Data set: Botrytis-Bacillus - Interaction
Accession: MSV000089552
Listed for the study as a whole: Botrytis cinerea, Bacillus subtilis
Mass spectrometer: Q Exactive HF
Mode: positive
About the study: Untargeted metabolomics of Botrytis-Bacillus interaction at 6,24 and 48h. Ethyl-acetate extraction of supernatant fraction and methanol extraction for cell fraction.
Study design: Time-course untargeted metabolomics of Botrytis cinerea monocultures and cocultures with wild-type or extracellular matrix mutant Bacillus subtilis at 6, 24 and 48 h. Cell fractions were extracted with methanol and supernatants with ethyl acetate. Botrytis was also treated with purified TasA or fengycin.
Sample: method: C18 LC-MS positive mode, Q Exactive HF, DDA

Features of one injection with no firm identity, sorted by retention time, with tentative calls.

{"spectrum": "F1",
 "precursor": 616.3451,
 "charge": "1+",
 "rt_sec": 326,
 "ms2": [[57.070,114,"C4H9+"],[71.086,111,"C5H11+"],[86.060,98,"C4H8NO+"],[106.065,61,"C7H8N+"],[122.060,274,"C7H8NO+"],[140.070,216,"C7H10NO2+"],[152.070,112,"C8H10NO2+"],[170.081,67,"C8H12NO3+"],[188.092,362,"C8H14NO4+"],[220.037,97,"C7H11NO5P+"],[303.321,90],[313.274,1000],[514.292,132],[532.302,67]]}
Ion C27H55NO12P+, likely [M+H]+ of C27H54NO12P; structure open. Class: Glycerophospholipids.
Candidates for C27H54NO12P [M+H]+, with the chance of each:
  CCCCCCCCCCCCCCCC(=O)OCC(O)COP(=O)(O)OCCNCC1(O)OCC(O)C(O)C1O 0.24
  CCCCCCCCCCCCCCCC(=O)OC(CO)COP(=O)(O)OCCNCC1(O)OCC(O)C(O)C1O 0.09
  none of these 0.67

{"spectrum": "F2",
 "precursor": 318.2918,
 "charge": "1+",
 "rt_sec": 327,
 "ms2": [[60.081,127,"C3H10N+"],[72.048,48],[73.954,44],[169.980,43],[205.170,52],[220.109,168],[220.199,43],[222.753,62],[282.316,1000,"C19H40N+ (loss of HCl)"],[293.720,46],[318.292,773,"C19H41ClN+ precursor"]]}
Best ion formula, uncertain: C19H41ClN+. A better scan would help confirm this.

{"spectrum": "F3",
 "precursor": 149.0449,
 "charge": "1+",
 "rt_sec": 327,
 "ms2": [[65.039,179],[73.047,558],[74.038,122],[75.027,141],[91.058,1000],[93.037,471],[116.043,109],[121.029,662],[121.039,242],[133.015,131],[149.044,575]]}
Formula: undetermined. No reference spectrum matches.

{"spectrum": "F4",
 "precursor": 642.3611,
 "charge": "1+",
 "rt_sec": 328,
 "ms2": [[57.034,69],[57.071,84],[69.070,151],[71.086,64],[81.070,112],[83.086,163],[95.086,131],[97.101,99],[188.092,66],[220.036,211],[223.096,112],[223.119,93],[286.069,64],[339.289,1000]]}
Small ions: 97.101 C7H13+, 95.086 C7H11+, 83.086 C6H11+, 81.070 C6H9+, 71.086 C5H11+, 69.070 C5H9+. Formula: undetermined. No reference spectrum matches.

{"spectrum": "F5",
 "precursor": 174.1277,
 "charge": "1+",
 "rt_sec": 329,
 "ms2": [[83.978,18],[88.022,21],[118.065,91,"C8H8N+ (loss of C4H8)"],[132.081,216,"C9H10N+ (loss of C3H6)"],[144.081,28,"C10H10N+ (loss of C2H6)"],[145.088,48,"C10H11N+•"],[146.097,127,"C10H12N+ (loss of C2H4)"],[151.941,30],[159.104,98,"C11H13N+•"],[169.035,45],[174.128,1000,"C12H16N+ precursor"]]}
Likely 2,2,4-Trimethyl-1,2-dihydroquinoline, CC1=CC(C)(C)Nc2ccccc21 (C12H15N, [M+H]+). Class: Quinolines and derivatives.
Candidates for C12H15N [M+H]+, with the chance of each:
  2,2,4-Trimethyl-1,2-dihydroquinoline, CC1=CC(C)(C)Nc2ccccc21 0.83
  none of these 0.17

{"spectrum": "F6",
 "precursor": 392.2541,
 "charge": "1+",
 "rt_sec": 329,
 "ms2": [[57.071,1000,"C4H9+"],[102.880,57],[155.975,56],[207.112,209],[220.786,157],[220.811,76],[224.138,200],[308.197,570,"C16H26N3O3+ (loss of C5H8O)"],[374.245,380,"C21H32N3O3+ (loss of H2O)"],[392.250,91]]}
Ion C21H34N3O4+, likely [M+H]+ of C21H33N3O4; structure open.
Candidates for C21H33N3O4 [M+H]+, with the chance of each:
  CC(C)(C)C(=O)Nc1cc(NC(=O)C(C)(C)C)c(O)c(NC(=O)C(C)(C)C)c1 (in silico) 0.19
  none of these 0.81

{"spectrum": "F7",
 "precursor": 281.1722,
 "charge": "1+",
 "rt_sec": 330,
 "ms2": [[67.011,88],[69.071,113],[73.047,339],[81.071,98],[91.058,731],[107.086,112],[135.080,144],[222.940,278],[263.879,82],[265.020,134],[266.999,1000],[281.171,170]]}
Likely siloxane background ion.

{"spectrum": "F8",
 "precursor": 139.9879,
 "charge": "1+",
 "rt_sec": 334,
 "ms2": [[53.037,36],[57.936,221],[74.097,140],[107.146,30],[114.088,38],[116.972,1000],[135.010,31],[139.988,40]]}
Likely inorganic or metal-containing ion. A better scan would help confirm this.

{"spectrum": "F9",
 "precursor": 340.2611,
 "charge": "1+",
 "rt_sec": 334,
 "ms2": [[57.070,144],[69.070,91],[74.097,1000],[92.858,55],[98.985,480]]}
Small ions: 74.097 C4H12N+, 69.070 C5H9+, 57.070 C4H9+. Tentative formulas, best first: C21H35NNaO+, score 0.09. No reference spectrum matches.

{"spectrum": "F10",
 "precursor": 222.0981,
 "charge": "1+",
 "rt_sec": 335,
 "ms2": [[55.055,148,"C4H7+"],[57.071,853,"C4H9+"],[59.991,298,"CH2NS+"],[72.081,36],[86.097,28],[89.042,66,"C4H9S+"],[91.058,22],[116.053,1000,"C5H10NS+"],[128.144,53,"C8H18N+ (loss of CH2OS2)"],[172.115,670,"C9H18NS+ (loss of H2OS)"],[204.088,60,"C9H18NS2+ (loss of H2O)"],[222.098,92,"C9H20NOS2+ precursor"]]}
[M+H]+ of C9H19NOS2; best candidate, uncertain: hydroxy N,N-dibutylcarbamodithioate, CCCCN(CCCC)C(=S)SO. Class: Organonitrogen compounds.
Candidates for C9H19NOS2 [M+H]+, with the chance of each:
  hydroxy N,N-dibutylcarbamodithioate, CCCCN(CCCC)C(=S)SO 0.60
  none of these 0.40

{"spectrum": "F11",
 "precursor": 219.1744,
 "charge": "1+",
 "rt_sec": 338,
 "ms2": [[57.908,46],[137.096,76,"C9H13O+ (loss of C6H10)"],[203.144,164,"C14H19O+ (loss of CH4)"],[219.175,1000,"C15H23O+ precursor"]]}
Ion C15H23O+, likely [M+H]+ of C15H22O; structure open.

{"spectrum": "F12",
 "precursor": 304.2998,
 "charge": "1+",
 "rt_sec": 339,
 "ms2": [[57.070,35,"C4H9+"],[58.066,210,"C3H8N+"],[80.050,214,"C5H6N+"],[82.047,30],[83.951,30],[91.055,560,"C7H7+"],[145.915,32],[212.237,250,"C14H30N+ (loss of C7H8)"],[218.155,72],[218.175,111],[218.195,77],[218.222,35],[257.106,33],[304.300,1000,"C21H38N+ precursor"]]}
Tentatively Benzododecinium, CCCCCCCCCCCC[N+](C)(C)Cc1ccccc1 or a related isomer (C21H38N, [M]+).
Candidates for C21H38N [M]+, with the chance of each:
  Benzododecinium, CCCCCCCCCCCC[N+](C)(C)Cc1ccccc1 0.67
  Cetylpyridinium, CCCCCCCCCCCCCCCC[n+]1ccccc1 0.06
  none of these 0.27

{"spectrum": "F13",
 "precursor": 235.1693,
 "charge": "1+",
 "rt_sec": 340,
 "ms2": [[57.071,335,"C4H9+"],[62.070,26],[80.877,21],[105.099,21],[112.120,17],[128.154,19],[133.102,19,"C10H13+"],[179.107,358,"C11H15O2+ (loss of C4H8)"],[179.885,18],[217.196,34],[235.169,1000,"C15H23O2+ precursor"]]}
Likely 3,5-Ditert-butyl-4-hydroxybenzaldehyde, CC(C)(C)c1cc(C=O)cc(C(C)(C)C)c1O (C15H22O2, [M+H]+).
Candidates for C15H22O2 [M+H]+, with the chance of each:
  3,5-Ditert-butyl-4-hydroxybenzaldehyde, CC(C)(C)c1cc(C=O)cc(C(C)(C)C)c1O 0.87
  3,5-Di-tert-butylsalicylaldehyde, CC(C)(C)c1cc(C=O)c(O)c(C(C)(C)C)c1 0.06
  none of these 0.07

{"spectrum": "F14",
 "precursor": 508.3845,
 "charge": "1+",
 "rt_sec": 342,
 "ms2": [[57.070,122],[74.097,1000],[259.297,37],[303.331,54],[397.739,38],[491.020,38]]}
Small ions: 74.097 C4H12N+, 57.070 C4H9+. Tentative formulas, best first: C26H54NO8+, score 0.62. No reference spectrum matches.

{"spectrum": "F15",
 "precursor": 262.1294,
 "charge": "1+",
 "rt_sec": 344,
 "ms2": [[57.071,543,"C4H9+"],[59.991,251,"CH2NS+"],[76.104,22],[116.053,1000,"C5H10NS+"],[172.115,947,"C9H18NS+ (loss of C3H6OS)"],[232.868,23],[262.130,81,"C12H24NOS2+ precursor"]]}
Ion C12H24NOS2+, likely [M+H]+ of C12H23NOS2; structure open.
Candidates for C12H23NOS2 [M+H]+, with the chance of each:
  CCCCN(CCCC)C(=S)SCC(C)=O (in silico) 0.15
  CCCCN(CCCC)C(=S)SCC1CO1 (in silico) 0.03
  none of these 0.82

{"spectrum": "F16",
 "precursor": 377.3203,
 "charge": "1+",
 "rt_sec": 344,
 "ms2": [[57.071,158,"C4H9+"],[69.071,1000,"C5H9+"],[81.070,189,"C6H9+"],[83.086,225,"C6H11+"],[95.086,96,"C7H11+"],[125.133,83,"C9H17+"],[145.101,83,"C11H13+"],[157.101,331,"C12H13+"],[159.117,228,"C12H15+"],[171.117,80,"C13H15+"],[183.116,90],[220.793,130],[251.179,119],[377.319,105,"C28H41+ precursor"]]}
Ion C28H41+, likely [M+H-2H2O]+ of C28H44O2; structure open. Class: Steroids and steroid derivatives.
Candidates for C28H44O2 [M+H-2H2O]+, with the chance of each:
  5,6-Epoxyergosterol, CC(C)C(C)C=CC(C)C1CCC2C3=CC4OC45CC(O)CCC5(C)C3CCC21C 0.20
  CC(C)C(C)C=CC(C)C1CCC2C3=CCC4(O)CC(O)CCC4(C)C3=CCC21C (in silico) 0.04
  CC(C)C(C)C=CC(C)C1CCC2C3=CC(O)C4=CC(O)CCC4(C)C3CCC21C (in silico) 0.04
  none of these 0.72

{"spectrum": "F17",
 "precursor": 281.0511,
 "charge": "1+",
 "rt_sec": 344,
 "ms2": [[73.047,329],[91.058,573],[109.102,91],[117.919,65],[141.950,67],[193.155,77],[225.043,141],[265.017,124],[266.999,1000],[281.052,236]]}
Likely siloxane background ion.

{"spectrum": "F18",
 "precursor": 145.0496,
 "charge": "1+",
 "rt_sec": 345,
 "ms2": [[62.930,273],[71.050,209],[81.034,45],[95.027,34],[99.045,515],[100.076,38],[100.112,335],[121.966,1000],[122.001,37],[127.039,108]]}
The ion is C6H9O4+. May be an in-source fragment. Some main peaks are unassigned, so the spectrum may be mixed.

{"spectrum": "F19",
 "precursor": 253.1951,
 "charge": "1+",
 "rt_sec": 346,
 "ms2": [[69.070,90,"C5H9+"],[81.070,211,"C6H9+"],[93.070,100,"C7H9+"],[95.086,213,"C7H11+"],[109.101,89,"C8H13+"],[143.086,183,"C11H11+"],[145.101,190,"C11H13+"],[157.101,256,"C12H13+ (loss of C7H12)"],[159.117,209,"C12H15+ (loss of C7H10)"],[169.101,86,"C13H13+ (loss of C6H12)"],[171.117,146,"C13H15+ (loss of C6H10)"],[183.117,114,"C14H15+ (loss of C5H10)"],[197.133,215,"C15H17+ (loss of C4H8)"],[253.195,1000,"C19H25+ precursor"]]}
Ion C19H25+, likely [M+H-2H2O]+ of C19H28O2; structure open.
Candidates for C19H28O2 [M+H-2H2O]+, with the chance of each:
  CC12C=CCC1C1C(O)C=C3CC(O)CCC3(C)C1CC2 (in silico) 0.07
  CC12CCC(O)CC1=CC=C1C2CCC2(C)C(O)CCC12 0.06
  CC12CCC=CC1=CC(O)C1C2CCC2(C)C(O)CCC12 (in silico) 0.03
  none of these 0.84

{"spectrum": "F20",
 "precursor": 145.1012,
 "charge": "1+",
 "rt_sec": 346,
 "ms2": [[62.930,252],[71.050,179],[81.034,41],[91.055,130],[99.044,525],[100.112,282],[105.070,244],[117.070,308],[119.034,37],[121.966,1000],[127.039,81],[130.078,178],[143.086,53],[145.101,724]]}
The ion is C11H13+. A better scan would help confirm this. Some main peaks are unassigned, so the spectrum may be mixed.

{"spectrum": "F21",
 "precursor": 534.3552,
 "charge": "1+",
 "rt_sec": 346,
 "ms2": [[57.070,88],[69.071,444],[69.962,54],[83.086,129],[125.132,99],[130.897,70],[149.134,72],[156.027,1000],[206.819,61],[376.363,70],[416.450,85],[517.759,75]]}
Best ion formula, uncertain: C27H53NO7P+. A better scan would help confirm this.

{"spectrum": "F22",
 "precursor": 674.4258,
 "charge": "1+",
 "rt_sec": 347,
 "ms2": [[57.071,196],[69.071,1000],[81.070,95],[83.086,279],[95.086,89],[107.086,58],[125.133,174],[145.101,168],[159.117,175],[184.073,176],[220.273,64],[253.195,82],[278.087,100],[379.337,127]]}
Small ions: 145.101 C11H13+, 125.133 C9H17+, 107.086 C8H11+, 95.086 C7H11+, 83.086 C6H11+, 81.070 C6H9+, 69.071 C5H9+. Formula: undetermined. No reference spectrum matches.

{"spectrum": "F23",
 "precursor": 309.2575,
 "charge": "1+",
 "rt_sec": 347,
 "ms2": [[81.071,257,"C6H9+"],[95.086,243,"C7H11+"],[107.086,194,"C8H11+"],[109.102,144,"C8H13+"],[133.102,139,"C10H13+"],[145.102,350,"C11H13+"],[147.117,137,"C11H15+"],[159.117,271,"C12H15+"],[173.133,153,"C13H17+"],[199.149,171,"C15H19+"],[213.164,155,"C16H21+ (loss of C7H12)"],[217.786,376],[253.195,159,"C19H25+ (loss of C4H8)"],[309.258,1000,"C23H33+ precursor"]]}
Ion C23H33+, likely [M+H-2H2O]+ of C23H36O2; structure open.

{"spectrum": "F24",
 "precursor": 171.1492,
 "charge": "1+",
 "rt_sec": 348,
 "ms2": [[55.055,127,"C4H7+"],[69.071,30],[72.045,956,"C3H6NO+ (loss of C6H13N)"],[83.086,266,"C6H11+ (loss of C3H8N2O)"],[89.071,1000,"C3H9N2O+ (loss of C6H10)"],[100.113,128,"C6H14N+ (loss of C3H5NO)"],[171.149,913,"C9H19N2O+ precursor"]]}
Ion C9H19N2O+, likely [M+H]+ of C9H18N2O; structure open.
Candidates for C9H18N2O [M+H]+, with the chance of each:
  3-Cyclohexyl-1,1-dimethylurea, CN(C)C(=O)NC1CCCCC1 0.28
  none of these 0.72

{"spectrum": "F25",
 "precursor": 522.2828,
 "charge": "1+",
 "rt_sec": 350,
 "ms2": [[60.045,207,"C2H6NO+"],[67.055,280,"C5H7+"],[69.071,200,"C5H9+"],[81.070,377,"C6H9+"],[83.086,127,"C6H11+"],[88.040,1000,"C3H6NO2+"],[93.070,129,"C7H9+"],[95.086,331,"C7H11+"],[98.985,347,"H4O4P+"],[106.050,399,"C3H8NO3+"],[109.102,155,"C8H13+"],[155.010,274,"C3H8O5P+"],[173.021,143,"C3H10O6P+"],[337.273,800]]}
A weak lead: LPS 18:2, C24H44NO9P, [M+H]+.

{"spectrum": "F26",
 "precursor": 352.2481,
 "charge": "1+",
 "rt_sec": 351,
 "ms2": [[57.071,105,"C4H9+"],[59.125,20],[74.097,1000,"C4H12N+"],[83.280,20],[83.550,20],[88.784,21],[220.027,104]]}
Best ion formula, uncertain: C20H34NO4+.

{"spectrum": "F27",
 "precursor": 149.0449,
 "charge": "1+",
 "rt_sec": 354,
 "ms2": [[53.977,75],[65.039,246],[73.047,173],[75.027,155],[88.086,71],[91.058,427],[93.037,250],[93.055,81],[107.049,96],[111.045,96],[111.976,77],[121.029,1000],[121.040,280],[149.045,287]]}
Small ions: 111.045 C6H7O2+, 93.055 C3H9O3+. Formula: undetermined. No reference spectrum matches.

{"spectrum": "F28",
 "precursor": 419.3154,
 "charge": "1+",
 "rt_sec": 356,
 "ms2": [[57.071,532,"C4H9+"],[71.086,1000,"C5H11+"],[85.102,482,"C6H13+"],[95.896,34],[97.018,33],[149.023,781,"C8H5O3+"],[291.092,35],[303.319,99],[391.450,37]]}
Ion C26H43O4+, likely [M+H]+ of C26H42O4; structure open. Class: Benzene and substituted derivatives.
Candidates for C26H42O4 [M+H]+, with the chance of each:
  Diisononyl phthalate, CC(C)CCCCCCOC(=O)c1ccccc1C(=O)OCCCCCCC(C)C 0.30
  Bis(3,5,5-trimethylhexyl) phthalate, CC(CCOC(=O)c1ccccc1C(=O)OCCC(C)CC(C)(C)C)CC(C)(C)C 0.05
  bis(2,4-dimethylheptyl) benzene-1,2-dicarboxylate, CCCC(C)CC(C)COC(=O)c1ccccc1C(=O)OCC(C)CC(C)CCC 0.03
  none of these 0.62

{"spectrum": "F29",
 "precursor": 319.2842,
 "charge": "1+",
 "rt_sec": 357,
 "ms2": [[57.071,499,"C4H9+"],[67.055,144,"C5H7+"],[69.070,82,"C5H9+"],[71.086,352,"C5H11+"],[81.070,237,"C6H9+"],[85.102,171,"C6H13+"],[89.060,1000],[95.086,211,"C7H11+"],[107.071,56,"C4H11O3+"],[109.102,166,"C8H13+"],[121.101,59,"C9H13+"],[123.117,73,"C9H15+"],[133.086,93],[151.097,127,"C6H15O4+"]]}
Likely Triethylene Glycol Monododecyl Ether, CCCCCCCCCCCCOCCOCCOCCO or a close isomer (C18H38O4, [M+H]+). Class: Organooxygen compounds.
Candidates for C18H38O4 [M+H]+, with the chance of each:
  Triethylene Glycol Monododecyl Ether, CCCCCCCCCCCCOCCOCCOCCO 0.79
  none of these 0.21
